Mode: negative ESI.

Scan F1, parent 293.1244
'279.1109': 257
'173.0811': 55 <C8H13O4->
'131.0709': 1000 <C6H11O3->
'113.0239': 68 <C5H5O3->
'101.0236': 56 <C4H5O3->
Identity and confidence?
Best ion formula, uncertain: C12H21O8-. Confidence 0.68. Collision energy 35.
